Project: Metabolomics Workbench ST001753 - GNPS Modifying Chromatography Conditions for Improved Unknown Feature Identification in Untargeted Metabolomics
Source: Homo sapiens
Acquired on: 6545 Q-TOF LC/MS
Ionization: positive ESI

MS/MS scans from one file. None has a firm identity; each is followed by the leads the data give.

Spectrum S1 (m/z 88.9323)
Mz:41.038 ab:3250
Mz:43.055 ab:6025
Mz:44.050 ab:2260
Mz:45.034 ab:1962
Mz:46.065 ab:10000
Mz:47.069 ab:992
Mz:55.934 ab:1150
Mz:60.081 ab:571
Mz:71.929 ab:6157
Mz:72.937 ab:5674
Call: Probably not a sample metabolite as such: iron adduct ion, FeHO2+. (p = 0.97)

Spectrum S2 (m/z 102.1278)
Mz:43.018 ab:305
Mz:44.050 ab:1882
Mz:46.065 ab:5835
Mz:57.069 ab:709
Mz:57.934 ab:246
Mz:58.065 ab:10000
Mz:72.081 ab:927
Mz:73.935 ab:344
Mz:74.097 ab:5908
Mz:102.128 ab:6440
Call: Likely Triethylamine, CCN(CC)CC (C6H15N, [M+H]+). (p = 0.80).
Ranked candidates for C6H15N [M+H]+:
- Triethylamine, CCN(CC)CC, p=0.80
- not listed, p=0.20
Peak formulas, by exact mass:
- m/z 44.050 C2H6N+ (loss of C4H10)
- m/z 46.065 C2H8N+ (loss of C4H8)
- m/z 57.069 C4H9+ (loss of C2H7N)
- m/z 58.065 C3H8N+ (loss of C3H8)
- m/z 72.081 C4H10N+ (loss of C2H6)
- m/z 74.097 C4H12N+ (loss of C2H4)
- m/z 102.128 C6H16N+ precursor

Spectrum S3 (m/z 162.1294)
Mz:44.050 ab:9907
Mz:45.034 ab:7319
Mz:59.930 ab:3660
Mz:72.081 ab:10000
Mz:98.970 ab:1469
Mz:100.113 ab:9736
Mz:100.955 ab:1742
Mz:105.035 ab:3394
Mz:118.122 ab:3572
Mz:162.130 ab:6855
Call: Low-mass fragments fit 72.081 C4H10N+, 44.050 C2H6N+.

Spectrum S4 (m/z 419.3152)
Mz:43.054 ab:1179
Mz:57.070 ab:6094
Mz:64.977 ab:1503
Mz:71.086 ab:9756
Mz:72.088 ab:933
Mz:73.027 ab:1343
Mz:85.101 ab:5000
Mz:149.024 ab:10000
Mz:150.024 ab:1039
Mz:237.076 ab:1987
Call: Tentative composition C26H43O4+. This spectrum alone may not be enough to confirm it. (p = 0.75).
Peak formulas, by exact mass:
- m/z 43.054 C3H7+
- m/z 57.070 C4H9+
- m/z 71.086 C5H11+
- m/z 85.101 C6H13+

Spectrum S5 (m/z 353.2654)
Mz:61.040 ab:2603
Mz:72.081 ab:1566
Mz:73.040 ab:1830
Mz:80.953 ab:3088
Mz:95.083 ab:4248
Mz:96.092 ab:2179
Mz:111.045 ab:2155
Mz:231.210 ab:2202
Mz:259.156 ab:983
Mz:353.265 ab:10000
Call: Low-mass fragments fit 111.045 C6H7O2+, 73.040 C2H5N2O+, 72.081 C4H10N+.

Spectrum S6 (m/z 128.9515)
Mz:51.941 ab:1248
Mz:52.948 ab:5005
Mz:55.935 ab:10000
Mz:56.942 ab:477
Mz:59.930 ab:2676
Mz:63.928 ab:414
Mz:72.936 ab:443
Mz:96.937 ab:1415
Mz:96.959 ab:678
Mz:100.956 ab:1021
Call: Likely inorganic or metal-containing ion. (p = 0.80)

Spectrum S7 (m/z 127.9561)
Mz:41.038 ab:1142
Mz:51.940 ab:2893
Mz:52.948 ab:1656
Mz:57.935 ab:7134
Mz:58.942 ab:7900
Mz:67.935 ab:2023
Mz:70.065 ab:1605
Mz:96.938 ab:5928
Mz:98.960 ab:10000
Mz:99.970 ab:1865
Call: Likely inorganic or metal-containing ion. (p = 0.80)

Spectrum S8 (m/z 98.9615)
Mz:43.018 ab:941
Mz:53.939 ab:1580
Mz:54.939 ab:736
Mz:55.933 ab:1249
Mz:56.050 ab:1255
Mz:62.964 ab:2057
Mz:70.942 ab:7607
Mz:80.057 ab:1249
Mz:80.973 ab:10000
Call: Likely inorganic or metal-containing ion. (p = 0.80)

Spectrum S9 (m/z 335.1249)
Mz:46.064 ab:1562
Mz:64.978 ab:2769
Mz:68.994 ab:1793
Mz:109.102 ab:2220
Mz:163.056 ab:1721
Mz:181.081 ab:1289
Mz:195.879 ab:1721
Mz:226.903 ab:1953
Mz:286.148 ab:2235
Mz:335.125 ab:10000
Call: Low-mass fragments fit 109.102 C8H13+, 46.064 C2H8N+.

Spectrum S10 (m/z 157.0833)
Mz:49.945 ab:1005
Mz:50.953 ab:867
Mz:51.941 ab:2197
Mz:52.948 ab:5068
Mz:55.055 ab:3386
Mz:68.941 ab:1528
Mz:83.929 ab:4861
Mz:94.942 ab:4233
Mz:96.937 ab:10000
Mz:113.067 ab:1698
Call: Likely inorganic or metal-containing ion. (p = 0.80)

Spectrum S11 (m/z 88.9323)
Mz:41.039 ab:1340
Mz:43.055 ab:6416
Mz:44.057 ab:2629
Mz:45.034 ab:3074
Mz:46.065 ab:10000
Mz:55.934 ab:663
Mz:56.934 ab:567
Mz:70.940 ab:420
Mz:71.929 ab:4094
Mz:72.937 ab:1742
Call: Probably not a sample metabolite as such: iron adduct ion, FeHO2+. (p = 0.97)

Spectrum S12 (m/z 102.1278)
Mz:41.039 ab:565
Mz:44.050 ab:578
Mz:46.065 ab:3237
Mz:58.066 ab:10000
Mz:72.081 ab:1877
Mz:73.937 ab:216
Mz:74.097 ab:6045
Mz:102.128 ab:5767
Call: Likely Triethylamine, CCN(CC)CC (C6H15N, [M+H]+). (p = 0.80).
Ranked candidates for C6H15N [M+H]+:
- Triethylamine, CCN(CC)CC, p=0.80
- not listed, p=0.20
Peak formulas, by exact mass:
- m/z 41.039 C3H5+ (loss of C3H11N)
- m/z 44.050 C2H6N+ (loss of C4H10)
- m/z 46.065 C2H8N+ (loss of C4H8)
- m/z 58.066 C3H8N+ (loss of C3H8)
- m/z 72.081 C4H10N+ (loss of C2H6)
- m/z 74.097 C4H12N+ (loss of C2H4)
- m/z 102.128 C6H16N+ precursor

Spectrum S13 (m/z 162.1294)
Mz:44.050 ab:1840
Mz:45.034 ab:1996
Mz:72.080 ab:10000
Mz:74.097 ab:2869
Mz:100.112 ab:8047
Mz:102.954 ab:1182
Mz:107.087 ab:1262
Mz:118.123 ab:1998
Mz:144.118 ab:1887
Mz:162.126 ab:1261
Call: Losses from the precursor: H2O to 144.118. Low-mass fragments fit 100.112 C6H14N+, 74.097 C4H12N+, 72.080 C4H10N+, 44.050 C2H6N+.

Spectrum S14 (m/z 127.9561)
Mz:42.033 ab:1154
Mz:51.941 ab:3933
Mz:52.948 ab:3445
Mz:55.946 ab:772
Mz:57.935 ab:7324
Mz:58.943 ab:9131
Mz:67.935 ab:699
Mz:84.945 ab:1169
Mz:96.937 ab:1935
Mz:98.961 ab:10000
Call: Likely inorganic or metal-containing ion. (p = 0.80)

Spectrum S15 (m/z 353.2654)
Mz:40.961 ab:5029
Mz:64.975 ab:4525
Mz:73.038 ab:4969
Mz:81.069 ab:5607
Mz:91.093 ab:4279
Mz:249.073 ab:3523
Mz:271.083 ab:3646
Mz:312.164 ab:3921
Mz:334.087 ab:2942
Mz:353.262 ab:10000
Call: Low-mass fragments fit 81.069 C6H9+.

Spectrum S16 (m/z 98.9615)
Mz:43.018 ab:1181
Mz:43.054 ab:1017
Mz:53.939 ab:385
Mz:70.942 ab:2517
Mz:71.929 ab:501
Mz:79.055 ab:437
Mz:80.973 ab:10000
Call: Likely inorganic or metal-containing ion. (p = 0.80)

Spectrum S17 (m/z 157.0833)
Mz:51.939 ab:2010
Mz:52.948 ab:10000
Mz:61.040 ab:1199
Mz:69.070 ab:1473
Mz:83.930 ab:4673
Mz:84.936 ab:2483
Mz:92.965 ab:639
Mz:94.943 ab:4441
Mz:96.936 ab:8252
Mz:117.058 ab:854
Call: Likely inorganic or metal-containing ion. (p = 0.80)

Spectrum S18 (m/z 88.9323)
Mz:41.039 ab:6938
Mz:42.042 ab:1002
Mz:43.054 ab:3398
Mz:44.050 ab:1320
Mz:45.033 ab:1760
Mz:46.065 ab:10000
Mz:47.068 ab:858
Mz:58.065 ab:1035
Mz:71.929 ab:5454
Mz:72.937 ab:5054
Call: Probably not a sample metabolite as such: iron adduct ion, FeHO2+. (p = 0.97)

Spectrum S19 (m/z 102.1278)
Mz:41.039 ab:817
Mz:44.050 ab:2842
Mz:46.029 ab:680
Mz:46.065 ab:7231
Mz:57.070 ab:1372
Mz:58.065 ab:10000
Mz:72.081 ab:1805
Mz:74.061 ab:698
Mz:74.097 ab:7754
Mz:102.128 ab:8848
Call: Likely Triethylamine, CCN(CC)CC (C6H15N, [M+H]+). (p = 0.80).
Ranked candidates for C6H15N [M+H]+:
- Triethylamine, CCN(CC)CC, p=0.80
- not listed, p=0.20
Peak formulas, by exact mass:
- m/z 41.039 C3H5+ (loss of C3H11N)
- m/z 44.050 C2H6N+ (loss of C4H10)
- m/z 46.065 C2H8N+ (loss of C4H8)
- m/z 57.070 C4H9+ (loss of C2H7N)
- m/z 58.065 C3H8N+ (loss of C3H8)
- m/z 72.081 C4H10N+ (loss of C2H6)
- m/z 74.097 C4H12N+ (loss of C2H4)
- m/z 102.128 C6H16N+ precursor

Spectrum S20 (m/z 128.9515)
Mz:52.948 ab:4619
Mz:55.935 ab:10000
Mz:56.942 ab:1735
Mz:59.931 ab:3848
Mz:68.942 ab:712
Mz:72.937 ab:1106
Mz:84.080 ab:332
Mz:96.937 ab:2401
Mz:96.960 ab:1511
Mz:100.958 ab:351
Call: Likely inorganic or metal-containing ion. (p = 0.80)

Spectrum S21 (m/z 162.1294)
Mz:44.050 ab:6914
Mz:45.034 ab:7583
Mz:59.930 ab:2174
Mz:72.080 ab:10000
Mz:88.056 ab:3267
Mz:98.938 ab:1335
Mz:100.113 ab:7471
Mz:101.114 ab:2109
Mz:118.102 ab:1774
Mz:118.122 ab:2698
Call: Low-mass fragments fit 72.080 C4H10N+, 44.050 C2H6N+.

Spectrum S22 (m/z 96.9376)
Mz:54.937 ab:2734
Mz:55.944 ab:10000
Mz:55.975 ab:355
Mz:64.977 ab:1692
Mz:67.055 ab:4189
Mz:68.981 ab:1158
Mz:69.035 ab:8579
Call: Likely inorganic or metal-containing ion. (p = 0.80)

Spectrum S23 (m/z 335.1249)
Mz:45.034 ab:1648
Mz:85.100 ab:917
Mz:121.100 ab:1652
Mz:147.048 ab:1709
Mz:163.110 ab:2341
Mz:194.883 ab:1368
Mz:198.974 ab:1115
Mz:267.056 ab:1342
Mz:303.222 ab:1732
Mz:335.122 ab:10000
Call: Low-mass fragments fit 45.034 C2H5O+.

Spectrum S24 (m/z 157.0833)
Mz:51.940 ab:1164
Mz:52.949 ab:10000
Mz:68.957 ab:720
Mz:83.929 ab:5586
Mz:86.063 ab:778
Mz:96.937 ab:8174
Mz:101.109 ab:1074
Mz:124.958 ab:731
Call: Likely inorganic or metal-containing ion. (p = 0.80)

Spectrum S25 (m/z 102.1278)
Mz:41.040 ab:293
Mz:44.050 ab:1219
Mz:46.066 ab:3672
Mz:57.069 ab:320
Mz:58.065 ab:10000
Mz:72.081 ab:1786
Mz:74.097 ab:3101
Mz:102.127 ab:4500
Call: Likely Triethylamine, CCN(CC)CC (C6H15N, [M+H]+). (p = 0.80).
Ranked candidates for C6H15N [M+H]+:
- Triethylamine, CCN(CC)CC, p=0.80
- not listed, p=0.20
Peak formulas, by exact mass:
- m/z 44.050 C2H6N+ (loss of C4H10)
- m/z 46.066 C2H8N+ (loss of C4H8)
- m/z 58.065 C3H8N+ (loss of C3H8)
- m/z 72.081 C4H10N+ (loss of C2H6)
- m/z 74.097 C4H12N+ (loss of C2H4)
- m/z 102.127 C6H16N+ precursor

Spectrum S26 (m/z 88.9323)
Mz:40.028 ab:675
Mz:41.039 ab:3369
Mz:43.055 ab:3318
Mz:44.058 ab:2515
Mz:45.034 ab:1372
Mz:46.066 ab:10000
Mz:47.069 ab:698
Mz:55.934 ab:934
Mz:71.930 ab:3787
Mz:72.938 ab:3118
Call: Probably not a sample metabolite as such: iron adduct ion, FeHO2+. (p = 0.97)

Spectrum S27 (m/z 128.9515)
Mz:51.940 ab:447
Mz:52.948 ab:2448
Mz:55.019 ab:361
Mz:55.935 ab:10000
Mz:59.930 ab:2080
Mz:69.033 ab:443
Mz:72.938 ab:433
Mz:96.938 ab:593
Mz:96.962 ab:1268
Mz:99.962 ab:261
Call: Likely inorganic or metal-containing ion. (p = 0.80)

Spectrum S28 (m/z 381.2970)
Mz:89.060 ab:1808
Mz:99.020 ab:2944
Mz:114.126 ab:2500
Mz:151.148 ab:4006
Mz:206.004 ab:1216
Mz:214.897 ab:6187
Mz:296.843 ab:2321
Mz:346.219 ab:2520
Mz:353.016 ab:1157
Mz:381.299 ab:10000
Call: Low-mass fragments fit 151.148 C11H19+, 89.060 C4H9O2+.

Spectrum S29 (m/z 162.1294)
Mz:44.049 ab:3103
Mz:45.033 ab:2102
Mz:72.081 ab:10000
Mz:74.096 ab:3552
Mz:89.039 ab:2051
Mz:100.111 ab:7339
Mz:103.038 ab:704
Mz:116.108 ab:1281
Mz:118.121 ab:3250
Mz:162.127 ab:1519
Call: Low-mass fragments fit 100.111 C6H14N+, 89.039 C7H5+, 74.096 C4H12N+, 72.081 C4H10N+, 44.049 C2H6N+.

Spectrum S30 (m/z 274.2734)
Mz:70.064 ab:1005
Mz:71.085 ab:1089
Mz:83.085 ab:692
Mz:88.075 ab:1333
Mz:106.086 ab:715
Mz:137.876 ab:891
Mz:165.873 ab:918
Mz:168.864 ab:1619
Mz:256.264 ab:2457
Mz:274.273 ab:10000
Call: Tentatively Lauryldiethanolamine, CCCCCCCCCCCCN(CCO)CCO or a related isomer (C16H35NO2, [M+H]+).
